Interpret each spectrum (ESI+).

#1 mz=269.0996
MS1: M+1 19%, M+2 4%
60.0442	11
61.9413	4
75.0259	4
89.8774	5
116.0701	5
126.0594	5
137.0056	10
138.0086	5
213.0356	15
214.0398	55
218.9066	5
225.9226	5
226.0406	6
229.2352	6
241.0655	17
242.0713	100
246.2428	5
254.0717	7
Ion formula probably C17H17OS+. Much of the strong signal is not assigned to this ion. Retention time: 10.7 min. Energy setting: 35.

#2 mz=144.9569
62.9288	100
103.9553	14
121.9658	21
Likely inorganic or metal-containing ion. The spectrum may be mixed. Retention time: 10.7 min. Energy setting: 35.

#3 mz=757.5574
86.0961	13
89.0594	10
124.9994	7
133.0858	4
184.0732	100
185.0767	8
[M+H]+ of PC 34:3, C42H78NO8P. The selected precursor is its M+1 isotope peak. The spectrum may be mixed. Retention time: 10.7 min. Energy setting: 35.

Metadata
Organism: Homo sapiens
Acquired on: Thermo Orbitrap Fusion Lumos Tribrid
Run details: time: day 28 after CAR T infusion; clinical group: leukemia, long-term responder to CD19 CAR T therapy; treatment: CD19 CAR T cell therapy; method: reversed-phase positive; material: bone marrow serum; outcome: Long-term responders
Study: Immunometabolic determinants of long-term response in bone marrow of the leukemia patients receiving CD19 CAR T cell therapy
